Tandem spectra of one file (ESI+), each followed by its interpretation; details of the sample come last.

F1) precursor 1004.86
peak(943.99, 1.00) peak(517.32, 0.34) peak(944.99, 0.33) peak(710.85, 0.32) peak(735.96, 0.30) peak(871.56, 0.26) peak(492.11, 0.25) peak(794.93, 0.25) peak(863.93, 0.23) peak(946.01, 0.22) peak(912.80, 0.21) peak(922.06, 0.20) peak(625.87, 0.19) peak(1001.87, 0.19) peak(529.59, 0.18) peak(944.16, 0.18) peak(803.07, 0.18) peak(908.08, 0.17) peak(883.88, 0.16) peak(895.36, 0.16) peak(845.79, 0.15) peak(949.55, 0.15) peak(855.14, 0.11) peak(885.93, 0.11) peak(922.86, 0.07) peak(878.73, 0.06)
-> Tentative composition C65H114NO6+. RT 93 s.

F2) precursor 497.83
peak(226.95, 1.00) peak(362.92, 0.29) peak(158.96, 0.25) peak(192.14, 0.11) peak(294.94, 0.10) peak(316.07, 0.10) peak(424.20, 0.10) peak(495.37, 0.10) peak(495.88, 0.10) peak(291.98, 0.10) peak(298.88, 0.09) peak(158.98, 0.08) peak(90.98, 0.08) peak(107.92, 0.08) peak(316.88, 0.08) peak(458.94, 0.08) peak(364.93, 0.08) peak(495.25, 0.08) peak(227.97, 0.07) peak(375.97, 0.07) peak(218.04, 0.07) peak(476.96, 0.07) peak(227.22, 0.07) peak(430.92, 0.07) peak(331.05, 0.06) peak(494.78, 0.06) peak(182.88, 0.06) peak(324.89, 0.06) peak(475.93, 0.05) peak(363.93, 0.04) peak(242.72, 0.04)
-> Likely inorganic or metal-containing ion. RT 574 s.

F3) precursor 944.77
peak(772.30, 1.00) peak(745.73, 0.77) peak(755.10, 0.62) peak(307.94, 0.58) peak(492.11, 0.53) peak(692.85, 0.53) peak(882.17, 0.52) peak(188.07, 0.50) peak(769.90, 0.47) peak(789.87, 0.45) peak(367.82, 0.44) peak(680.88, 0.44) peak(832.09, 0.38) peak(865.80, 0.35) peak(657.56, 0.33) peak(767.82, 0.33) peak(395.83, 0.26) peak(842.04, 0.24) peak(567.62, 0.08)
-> Tentative composition C61H102NO6+. This scan alone may not settle the call. RT 39 s.

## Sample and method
Source: Homo sapiens
Instrument: maXis
Preparation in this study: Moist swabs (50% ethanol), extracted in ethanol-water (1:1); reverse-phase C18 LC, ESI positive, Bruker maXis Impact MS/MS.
Method: electrospray ionization (positive), C18 reverse phase, maXis Impact
Extract: ethanol-water (1:1)
Material: skin swab
Clinical group: healthy
Data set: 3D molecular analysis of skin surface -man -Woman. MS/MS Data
